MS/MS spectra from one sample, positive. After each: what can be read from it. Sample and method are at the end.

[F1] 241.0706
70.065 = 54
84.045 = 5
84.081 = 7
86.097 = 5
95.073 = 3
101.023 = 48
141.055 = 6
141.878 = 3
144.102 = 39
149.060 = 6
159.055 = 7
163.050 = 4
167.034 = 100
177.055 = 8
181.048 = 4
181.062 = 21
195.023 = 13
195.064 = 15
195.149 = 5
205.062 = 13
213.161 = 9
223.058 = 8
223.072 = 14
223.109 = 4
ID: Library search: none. Formula: undetermined. Low-mass fragments fit 141.055 C7H9O3+, 101.023 C4H5O3+, 84.045 C4H6NO+, 70.065 C4H8N+. Commonly read as 70.065 (proline immonium), though other structures fit. Retention 471 s.

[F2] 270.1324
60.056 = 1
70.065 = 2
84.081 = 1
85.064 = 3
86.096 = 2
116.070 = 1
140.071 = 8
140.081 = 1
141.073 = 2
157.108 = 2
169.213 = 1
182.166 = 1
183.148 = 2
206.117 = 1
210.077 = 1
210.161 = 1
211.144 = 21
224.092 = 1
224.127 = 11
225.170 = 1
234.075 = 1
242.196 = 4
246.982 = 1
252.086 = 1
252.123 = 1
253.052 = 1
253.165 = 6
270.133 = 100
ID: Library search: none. Formula: undetermined. Precursor loses CH2O2 to 224.127. Low-mass fragments fit 157.108 C6H13N4O+, 140.071 C7H10NO2+, 116.070 C5H10NO2+, 86.096 C5H12N+, 85.064 C5H9O+, 70.065 C4H8N+. Retention 476 s.

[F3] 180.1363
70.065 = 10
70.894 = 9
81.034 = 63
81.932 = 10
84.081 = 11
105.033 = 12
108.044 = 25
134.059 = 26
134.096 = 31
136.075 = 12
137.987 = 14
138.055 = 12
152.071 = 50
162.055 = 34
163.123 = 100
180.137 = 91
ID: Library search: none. Formula: undetermined. Low-mass fragments fit 136.075 C8H10NO+, 134.096 C9H12N+, 84.081 C5H10N+, 70.065 C4H8N+. Retention 468 s.

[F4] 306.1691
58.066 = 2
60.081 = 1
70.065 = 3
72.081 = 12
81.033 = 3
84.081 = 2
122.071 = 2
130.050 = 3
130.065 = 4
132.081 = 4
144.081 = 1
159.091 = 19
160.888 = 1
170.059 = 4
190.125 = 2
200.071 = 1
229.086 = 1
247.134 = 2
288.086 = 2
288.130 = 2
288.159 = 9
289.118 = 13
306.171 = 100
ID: Ion formula probably C17H24NO4+. The call may need more than this one scan. Retention 475 s.

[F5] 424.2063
62.060 = 5 "C2H8NO+"
81.070 = 4 "C6H9+"
84.081 = 4
86.096 = 70 "C5H12N+"
102.091 = 75 "C5H12NO+"
123.116 = 21 "C9H15+"
128.107 = 3
129.102 = 3
136.076 = 89 "C8H10NO+"
148.060 = 11 "C5H10NO4+"
249.159 = 100 "C14H21N2O2+"
277.154 = 24 "C15H21N2O3+"
302.195 = 16
311.123 = 53 "C14H19N2O6+"
424.209 = 6 "C20H30N3O7+ precursor"
ID: Tentatively Leu-Tyr-Glu, CC(C)CC(N)C(=O)NC(Cc1ccc(O)cc1)C(=O)NC(CCC(=O)O)C(=O)O or a related isomer (C20H29N3O7, [M+H]+). Class: Polypeptides. A better scan would help confirm this. Retention 478 s.
Ranked candidates for C20H29N3O7 [M+H]+: Tyr-Leu-Glu, CC(C)CC(NC(=O)C(N)Cc1ccc(O)cc1)C(=O)NC(CCC(=O)O)C(=O)O, p=0.08 | Leu-Tyr-Glu, CC(C)CC(N)C(=O)NC(Cc1ccc(O)cc1)C(=O)NC(CCC(=O)O)C(=O)O, p=0.04 | something else, p=0.88

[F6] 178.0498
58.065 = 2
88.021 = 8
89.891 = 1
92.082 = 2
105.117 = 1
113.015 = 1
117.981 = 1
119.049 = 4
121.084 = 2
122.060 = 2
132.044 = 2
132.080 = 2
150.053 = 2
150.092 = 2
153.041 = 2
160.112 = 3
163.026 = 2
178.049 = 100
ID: Ion formula probably C9H8NO3+. A better scan would help confirm this. Retention 484 s.

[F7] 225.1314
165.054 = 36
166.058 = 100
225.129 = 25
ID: Ion formula probably C12H18NO3+. What was isolated is the M+1 isotope of that ion. Retention 466 s.

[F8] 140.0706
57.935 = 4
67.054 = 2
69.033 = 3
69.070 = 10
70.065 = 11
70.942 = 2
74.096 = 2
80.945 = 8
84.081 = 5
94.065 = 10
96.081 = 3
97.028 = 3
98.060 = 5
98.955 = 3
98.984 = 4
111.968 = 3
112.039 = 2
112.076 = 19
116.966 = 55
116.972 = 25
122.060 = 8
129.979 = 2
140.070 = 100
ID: Ion formula probably C7H10NO2+. Retention 468 s.

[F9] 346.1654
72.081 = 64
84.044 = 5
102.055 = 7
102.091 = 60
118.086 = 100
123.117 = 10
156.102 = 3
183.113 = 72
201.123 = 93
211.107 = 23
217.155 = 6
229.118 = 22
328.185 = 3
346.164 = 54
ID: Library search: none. Formula: undetermined. Low-mass fragments fit 123.117 C9H15+, 118.086 C5H12NO2+, 102.091 C5H12NO+, 102.055 C4H8NO2+, 72.081 C4H10N+. Retention 486 s.

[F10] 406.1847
87.044 = 29 "C4H7O2+"
107.049 = 16 "C7H7O+"
155.034 = 11 "C7H7O4+"
193.086 = 100 "C11H13O3+"
252.159 = 5 "C14H22NO3+"
406.186 = 60 "C21H28NO7+ precursor"
ID: Ion formula probably C21H28NO7+. Retention 484 s.

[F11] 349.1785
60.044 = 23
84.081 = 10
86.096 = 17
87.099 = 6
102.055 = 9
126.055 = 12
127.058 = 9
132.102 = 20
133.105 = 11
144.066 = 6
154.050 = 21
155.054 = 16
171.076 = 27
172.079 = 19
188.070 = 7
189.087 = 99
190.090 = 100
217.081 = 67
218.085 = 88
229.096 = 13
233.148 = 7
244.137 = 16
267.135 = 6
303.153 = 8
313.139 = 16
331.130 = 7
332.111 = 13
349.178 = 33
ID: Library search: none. Formula: undetermined. Low-mass fragments fit 171.076 C7H11N2O3+, 144.066 C6H10NO3+, 132.102 C6H14NO2+, 126.055 C6H8NO2+, 102.055 C4H8NO2+, 86.096 C5H12N+, 84.081 C5H10N+, 60.044 C2H6NO+. Commonly read as 86.096 (leucine or isoleucine immonium), though other structures fit. Retention 486 s.

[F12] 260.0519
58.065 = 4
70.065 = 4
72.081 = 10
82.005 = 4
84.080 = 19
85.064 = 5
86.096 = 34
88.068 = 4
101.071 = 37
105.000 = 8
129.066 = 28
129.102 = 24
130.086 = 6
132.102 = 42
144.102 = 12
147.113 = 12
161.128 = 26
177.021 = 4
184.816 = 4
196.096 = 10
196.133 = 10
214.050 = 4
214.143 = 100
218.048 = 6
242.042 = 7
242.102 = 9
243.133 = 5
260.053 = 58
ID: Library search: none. Formula: undetermined. Low-mass fragments fit 129.066 C5H9N2O2+, 101.071 C4H9N2O+, 72.081 C4H10N+. Retention 480 s.

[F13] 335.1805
60.045 = 9 "C2H6NO+"
70.065 = 11 "C4H8N+"
84.081 = 10 "C5H10N+"
86.096 = 15 "C5H12N+"
99.044 = 12 "C5H7O2+"
122.060 = 14 "C7H8NO+"
124.076 = 14 "C7H10NO+"
132.102 = 16 "C6H14NO2+"
157.060 = 14 "C6H9N2O3+"
158.064 = 9
158.081 = 6 "C7H12NO3+"
173.128 = 6 "C8H17N2O2+"
175.071 = 15 "C6H11N2O4+"
176.074 = 10
192.103 = 35 "C11H14NO2+"
203.065 = 13 "C7H11N2O5+"
204.069 = 20
219.134 = 22 "C9H19N2O4+"
235.144 = 25 "C13H19N2O2+"
247.129 = 7 "C10H19N2O5+ loss of C4H8O2"
248.132 = 7
251.175 = 7
276.111 = 10
281.149 = 100 "C14H21N2O4+ loss of 3 H2O"
289.117 = 33
299.101 = 9
299.158 = 9
317.114 = 38
ID: C14H27N2O7+; most likely C14H26N2O7 as [M+H]+. No structure assigned. A better scan would help confirm this. Retention 472 s.

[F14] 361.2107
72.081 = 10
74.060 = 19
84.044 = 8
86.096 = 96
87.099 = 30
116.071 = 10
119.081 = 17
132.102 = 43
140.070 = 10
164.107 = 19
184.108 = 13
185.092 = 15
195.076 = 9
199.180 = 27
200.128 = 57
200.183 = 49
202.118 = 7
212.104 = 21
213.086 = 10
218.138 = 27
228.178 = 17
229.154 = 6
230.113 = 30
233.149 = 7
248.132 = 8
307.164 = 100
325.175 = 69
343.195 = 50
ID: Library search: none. Formula: undetermined. Low-mass fragments fit 164.107 C10H14NO+, 140.070 C7H10NO2+, 132.102 C6H14NO2+, 119.081 C4H11N2O2+, 116.071 C5H10NO2+, 86.096 C5H12N+, 84.044 C4H6NO+, 74.060 C3H8NO+, 72.081 C4H10N+. Commonly read as 86.096 (leucine or isoleucine immonium), though other structures fit. Retention 486 s.

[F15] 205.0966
120.081 = 100 "C8H10N+ loss of C3H3NO2"
149.023 = 5
161.059 = 4 "C10H9O2+ loss of CH4N2"
177.102 = 20 "C10H13N2O+ loss of CO"
205.098 = 15 "C11H13N2O2+ precursor"
ID: C11H13N2O2+; most likely C11H12N2O2 as [M+H]+. No structure assigned. A better scan would help confirm this. Retention 486 s.
Ranked candidates for C11H12N2O2 [M+H]+: O=C1CNC(=O)C(Cc2ccccc2)N1, p=0.10 | 3-benzylpiperazine-2,6-dione, O=C1CNC(Cc2ccccc2)C(=O)N1, p=0.04 | something else, p=0.86

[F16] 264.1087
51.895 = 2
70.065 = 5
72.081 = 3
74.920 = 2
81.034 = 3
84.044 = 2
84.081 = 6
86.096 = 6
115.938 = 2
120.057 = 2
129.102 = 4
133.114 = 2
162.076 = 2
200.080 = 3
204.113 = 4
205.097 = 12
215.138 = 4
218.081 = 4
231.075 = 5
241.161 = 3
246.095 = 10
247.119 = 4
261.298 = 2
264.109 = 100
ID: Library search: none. Formula: undetermined. Low-mass fragments fit 129.102 C6H13N2O+, 86.096 C5H12N+, 84.081 C5H10N+, 84.044 C4H6NO+, 81.034 C5H5O+, 72.081 C4H10N+, 70.065 C4H8N+. Commonly read as 86.096 (leucine or isoleucine immonium), 84.081 (lysine or pipecolate immonium), 84.044 (glutamate or glutamine fragment), though other structures fit. Retention 479 s.

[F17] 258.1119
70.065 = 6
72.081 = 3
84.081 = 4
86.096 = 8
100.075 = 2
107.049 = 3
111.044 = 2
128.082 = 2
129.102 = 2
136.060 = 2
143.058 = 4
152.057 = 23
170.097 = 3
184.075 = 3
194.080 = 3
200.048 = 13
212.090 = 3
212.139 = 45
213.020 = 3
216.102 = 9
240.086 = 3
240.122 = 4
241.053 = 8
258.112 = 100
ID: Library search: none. Formula: undetermined. Precursor loses C2H2O to 216.102. Low-mass fragments fit 111.044 C6H7O2+, 107.049 C7H7O+, 86.096 C5H12N+, 84.081 C5H10N+, 72.081 C4H10N+, 70.065 C4H8N+. Retention 478 s.

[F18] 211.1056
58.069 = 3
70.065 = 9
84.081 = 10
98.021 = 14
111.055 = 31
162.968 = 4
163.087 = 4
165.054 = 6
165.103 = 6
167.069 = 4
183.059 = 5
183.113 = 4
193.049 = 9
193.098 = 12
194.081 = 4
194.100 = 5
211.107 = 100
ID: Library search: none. Formula: undetermined. Low-mass fragments fit 84.081 C5H10N+, 70.065 C4H8N+. Commonly read as 84.081 (lysine or pipecolate immonium), 70.065 (proline immonium), though other structures fit. Retention 467 s.

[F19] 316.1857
70.065 = 11 "C4H8N+"
72.081 = 4 "C4H10N+"
84.081 = 5 "C5H10N+"
86.096 = 25 "C5H12N+"
114.066 = 23 "C4H8N3O+"
115.069 = 8
116.070 = 100 "C5H10NO2+"
164.070 = 5 "C9H10NO2+"
173.128 = 51 "C8H17N2O2+"
184.054 = 3
201.123 = 20 "C9H17N2O3+"
203.102 = 23 "C8H15N2O4+"
ID: C14H26N3O5+; most likely C14H25N3O5 as [M+H]+. No structure assigned. Class: Carboxylic acids and derivatives. Retention 470 s.
Ranked candidates for C14H25N3O5 [M+H]+: Ser-Ile-Pro, CCC(C)C(NC(=O)C(N)CO)C(=O)N1CCCC1C(=O)O, p=0.22 | Ser-Leu-Pro, CC(C)CC(NC(=O)C(N)CO)C(=O)N1CCCC1C(=O)O, p=0.17 | something else, p=0.61

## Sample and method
Organism or sample type: Homo sapiens
This injection: method: LC-MS/MS positive, data-dependent MS2 setting IE2; extract: wet; material: stool; treatment: omnivore diet
Title: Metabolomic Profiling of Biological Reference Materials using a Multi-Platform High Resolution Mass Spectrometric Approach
